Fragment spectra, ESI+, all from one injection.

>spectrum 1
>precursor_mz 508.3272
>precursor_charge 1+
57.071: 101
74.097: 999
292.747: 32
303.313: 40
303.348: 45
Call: Tentative composition C28H46NO7+. Another ion of the same compound would help confirm this. Retention time: 8.7 min.
Peaks: m/z 57.071 C4H9+; m/z 74.097 C4H12N+

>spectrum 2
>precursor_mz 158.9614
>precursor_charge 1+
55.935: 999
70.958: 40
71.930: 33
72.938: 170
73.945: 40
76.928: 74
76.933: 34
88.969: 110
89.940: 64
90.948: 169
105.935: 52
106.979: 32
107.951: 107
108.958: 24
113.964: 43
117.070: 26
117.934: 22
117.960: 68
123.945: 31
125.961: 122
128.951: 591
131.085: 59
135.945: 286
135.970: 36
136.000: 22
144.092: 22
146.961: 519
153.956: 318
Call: Reads as inorganic or metal-containing ion. Retention time: 8.7 min.

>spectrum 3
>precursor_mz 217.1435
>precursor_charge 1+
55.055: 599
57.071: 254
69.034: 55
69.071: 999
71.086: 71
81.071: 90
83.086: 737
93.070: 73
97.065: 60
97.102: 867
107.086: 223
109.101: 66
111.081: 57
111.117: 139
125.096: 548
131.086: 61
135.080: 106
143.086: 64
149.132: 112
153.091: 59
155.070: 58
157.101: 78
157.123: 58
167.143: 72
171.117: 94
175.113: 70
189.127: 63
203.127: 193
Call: [M+H]+ of C11H20O4; a weak lead is 10-Methoxy-10-oxodecanoic acid, COC(=O)CCCCCCCCC(=O)O or something close to it. Retention time: 8.6 min.
Peaks: m/z 55.055 C4H7+; m/z 57.071 C4H9+; m/z 69.034 C4H5O+; m/z 69.071 C5H9+; m/z 71.086 C5H11+; m/z 81.071 C6H9+; m/z 83.086 C6H11+; m/z 93.070 C7H9+; m/z 97.065 C6H9O+; m/z 97.102 C7H13+; m/z 107.086 C8H11+; m/z 109.101 C8H13+; m/z 111.081 C7H11O+; m/z 111.117 C8H15+; m/z 125.096 C8H13O+ (C3H8O3 lost); m/z 131.086 C10H11+ (CH10O4 lost); m/z 135.080 C9H11O+ (C2H10O3 lost); m/z 153.091 C9H13O2+ (C2H8O2 lost); m/z 155.070 C8H11O3+ (C3H10O lost); m/z 157.123 C9H17O2+ (C2H4O2 lost)
Candidates for C11H20O4 [M+H]+, with the chance of each: Dimethyl azelate, COC(=O)CCCCCCCC(=O)OC 0.16; azelaic acid monoethyl ester, CCOC(=O)CCCCCCCC(=O)O 0.07; 10-Methoxy-10-oxodecanoic acid, COC(=O)CCCCCCCCC(=O)O 0.06; none of these 0.71

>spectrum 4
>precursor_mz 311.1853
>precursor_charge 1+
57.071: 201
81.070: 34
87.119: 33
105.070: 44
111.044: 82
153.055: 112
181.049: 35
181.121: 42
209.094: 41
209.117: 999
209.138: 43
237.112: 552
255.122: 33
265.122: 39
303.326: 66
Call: Ion formula C17H27O5+; adduct and structure open. A better scan would help confirm this. Retention time: 8.6 min.

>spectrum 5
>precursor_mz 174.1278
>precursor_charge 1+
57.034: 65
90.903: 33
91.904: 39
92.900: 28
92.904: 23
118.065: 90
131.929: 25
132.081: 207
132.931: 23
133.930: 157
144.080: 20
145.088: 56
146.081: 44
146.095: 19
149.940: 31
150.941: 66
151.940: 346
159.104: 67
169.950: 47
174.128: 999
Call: Ion formula C12H16N+; adduct and structure open. Retention time: 8.5 min.

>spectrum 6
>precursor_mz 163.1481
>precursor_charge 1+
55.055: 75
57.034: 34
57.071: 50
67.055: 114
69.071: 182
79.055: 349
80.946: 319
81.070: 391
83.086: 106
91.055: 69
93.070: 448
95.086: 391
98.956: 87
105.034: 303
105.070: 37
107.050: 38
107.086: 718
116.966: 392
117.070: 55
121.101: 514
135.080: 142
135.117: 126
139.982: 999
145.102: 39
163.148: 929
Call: Ion formula C12H19+; adduct and structure open. Retention time: 8.5 min.
Peaks: m/z 55.055 C4H7+; m/z 57.071 C4H9+; m/z 67.055 C5H7+ (C7H12 lost); m/z 69.071 C5H9+ (C7H10 lost); m/z 79.055 C6H7+ (C6H12 lost); m/z 81.070 C6H9+ (C6H10 lost); m/z 83.086 C6H11+ (C6H8 lost); m/z 91.055 C7H7+ (C5H12 lost); m/z 93.070 C7H9+ (C5H10 lost); m/z 95.086 C7H11+ (C5H8 lost); m/z 107.086 C8H11+ (C4H8 lost); m/z 121.101 C9H13+ (C3H6 lost); m/z 135.117 C10H15+ (C2H4 lost); m/z 163.148 C12H19+ precursor

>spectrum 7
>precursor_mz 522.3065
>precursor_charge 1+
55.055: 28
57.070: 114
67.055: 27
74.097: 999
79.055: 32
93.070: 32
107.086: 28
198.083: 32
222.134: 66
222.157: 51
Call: Tentative composition C28H44NO8+. Retention time: 8.6 min.
Peaks: m/z 57.070 C4H9+; m/z 74.097 C4H12N+; m/z 222.134 C9H20NO5+

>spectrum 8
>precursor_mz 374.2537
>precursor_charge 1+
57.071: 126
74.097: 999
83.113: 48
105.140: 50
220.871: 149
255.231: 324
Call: Tentative composition C19H36NO6+. A better scan would help confirm this. Retention time: 8.7 min.
Peaks: m/z 57.071 C4H9+; m/z 74.097 C4H12N+

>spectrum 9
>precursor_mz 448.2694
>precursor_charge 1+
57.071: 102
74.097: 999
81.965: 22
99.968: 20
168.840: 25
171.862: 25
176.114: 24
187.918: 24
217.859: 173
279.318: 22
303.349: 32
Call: By mass alone: 74.097 C4H12N+, 57.071 C4H9+. Ranked ion formulas (unconfirmed): C25H38NO6+ (score 0.40, explains 44%). Retention time: 8.6 min.

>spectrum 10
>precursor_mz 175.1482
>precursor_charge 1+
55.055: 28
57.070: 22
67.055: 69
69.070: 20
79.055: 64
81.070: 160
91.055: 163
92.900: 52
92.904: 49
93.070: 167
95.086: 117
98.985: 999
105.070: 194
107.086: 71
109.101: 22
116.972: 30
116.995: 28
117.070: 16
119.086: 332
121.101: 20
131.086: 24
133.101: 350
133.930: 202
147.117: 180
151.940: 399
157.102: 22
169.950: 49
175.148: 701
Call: Ion formula C13H19+; adduct and structure open. A better scan would help confirm this. Retention time: 8.7 min.
Peaks: m/z 67.055 C5H7+; m/z 79.055 C6H7+ (C7H12 lost); m/z 81.070 C6H9+ (C7H10 lost); m/z 91.055 C7H7+ (C6H12 lost); m/z 93.070 C7H9+ (C6H10 lost); m/z 95.086 C7H11+ (C6H8 lost); m/z 105.070 C8H9+ (C5H10 lost); m/z 107.086 C8H11+ (C5H8 lost); m/z 119.086 C9H11+ (C4H8 lost); m/z 133.101 C10H13+ (C3H6 lost); m/z 147.117 C11H15+ (C2H4 lost); m/z 175.148 C13H19+ precursor
Candidates for C13H20O [M+H-H2O]+, with the chance of each: Ionone, CC(=O)C=CC1C(C)=CCCC1(C)C 0.09; 2,4,7-Tridecatrienal, CCCCCC=CCC=CC=CC=O 0.06; CCC=CC=CC=CC=CC(O)CC (in silico) 0.04; 6-prop-1-en-2-yl-2,3,4,4a,5,6,7,8-octahydronaphthalen-2-ol, C=C(C)C1CCC2=CC(O)CCC2C1 0.03; C=CC=CCC(O)C=CC=CCCC (in silico) 0.03; none of these 0.75

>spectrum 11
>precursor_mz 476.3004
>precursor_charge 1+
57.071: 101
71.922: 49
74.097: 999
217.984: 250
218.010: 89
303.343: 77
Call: Tentative composition C27H42NO6+. A better scan would help confirm this. Retention time: 8.8 min.
Peaks: m/z 57.071 C4H9+; m/z 74.097 C4H12N+

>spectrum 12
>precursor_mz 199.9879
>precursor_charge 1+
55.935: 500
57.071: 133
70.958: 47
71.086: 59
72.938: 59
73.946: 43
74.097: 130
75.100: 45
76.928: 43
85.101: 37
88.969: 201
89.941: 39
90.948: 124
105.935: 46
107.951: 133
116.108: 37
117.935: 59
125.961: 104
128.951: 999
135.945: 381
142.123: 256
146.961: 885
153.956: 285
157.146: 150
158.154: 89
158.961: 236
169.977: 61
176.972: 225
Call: Reads as inorganic or metal-containing ion. Retention time: 8.5 min.

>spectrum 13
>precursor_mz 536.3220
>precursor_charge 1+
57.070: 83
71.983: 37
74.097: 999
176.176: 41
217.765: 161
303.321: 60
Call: By mass alone: 74.097 C4H12N+, 57.070 C4H9+. Ranked ion formulas (unconfirmed): C29H46NO8+ (score 0.33, explains 55%). Retention time: 8.7 min.

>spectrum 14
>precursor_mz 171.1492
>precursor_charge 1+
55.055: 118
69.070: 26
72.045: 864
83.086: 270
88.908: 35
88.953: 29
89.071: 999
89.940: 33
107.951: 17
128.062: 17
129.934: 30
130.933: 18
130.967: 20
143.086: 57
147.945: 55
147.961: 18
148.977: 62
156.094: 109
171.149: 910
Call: Likely formula C9H18N2O ([M+H]+, ion C9H19N2O+). Retention time: 8.6 min.
Peaks: m/z 55.055 C4H7+; m/z 72.045 C3H6NO+ (C6H13N lost); m/z 83.086 C6H11+ (C3H8N2O lost); m/z 89.071 C3H9N2O+ (C6H10 lost); m/z 171.149 C9H19N2O+ precursor
Candidates for C9H18N2O [M+H]+, with the chance of each: 3-Cyclohexyl-1,1-dimethylurea, CN(C)C(=O)NC1CCCCC1 0.14; none of these 0.86

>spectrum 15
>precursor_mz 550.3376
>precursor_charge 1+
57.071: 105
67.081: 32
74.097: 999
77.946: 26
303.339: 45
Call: Ranked ion formulas (unconfirmed): C30H48NO8+ (score 0.61, explains 71%). Under C30H48NO8+: peaks explained: 74.097 C4H12N+, 57.071 C4H9+. Retention time: 8.7 min.

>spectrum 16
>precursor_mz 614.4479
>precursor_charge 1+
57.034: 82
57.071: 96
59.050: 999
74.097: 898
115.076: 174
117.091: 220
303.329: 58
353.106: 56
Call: Tentative composition C30H64NO11+. Class: Organooxygen compounds. Retention time: 8.6 min.
Peaks: m/z 57.034 C3H5O+; m/z 57.071 C4H9+; m/z 59.050 C3H7O+; m/z 115.076 C6H11O2+; m/z 117.091 C6H13O2+

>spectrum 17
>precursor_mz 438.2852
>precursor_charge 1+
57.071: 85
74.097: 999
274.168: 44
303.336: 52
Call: Tentative composition C24H40NO6+. A better scan would help confirm this. Retention time: 8.6 min.
Peaks: m/z 57.071 C4H9+; m/z 74.097 C4H12N+

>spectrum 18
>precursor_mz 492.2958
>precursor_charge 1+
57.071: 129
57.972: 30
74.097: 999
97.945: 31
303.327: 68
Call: Ranked ion formulas (unconfirmed): C27H42NO7+ (score 0.63, explains 69%). Under C27H42NO7+: peaks explained: 74.097 C4H12N+, 57.071 C4H9+. Retention time: 8.5 min.

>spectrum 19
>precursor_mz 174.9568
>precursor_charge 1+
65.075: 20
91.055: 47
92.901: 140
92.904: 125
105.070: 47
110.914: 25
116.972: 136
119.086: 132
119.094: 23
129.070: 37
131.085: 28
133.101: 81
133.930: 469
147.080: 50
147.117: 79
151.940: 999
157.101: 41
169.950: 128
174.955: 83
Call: Reads as inorganic or metal-containing ion. Retention time: 8.6 min.

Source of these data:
Source given for the study: environmental samples
Acquired on: Q Exactive
Preparation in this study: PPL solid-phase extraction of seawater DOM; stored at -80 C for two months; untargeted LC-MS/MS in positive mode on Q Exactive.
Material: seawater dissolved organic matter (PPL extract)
Setting: CTD cast seawater
Method: LC-MS/MS positive mode, Q Exactive
Study: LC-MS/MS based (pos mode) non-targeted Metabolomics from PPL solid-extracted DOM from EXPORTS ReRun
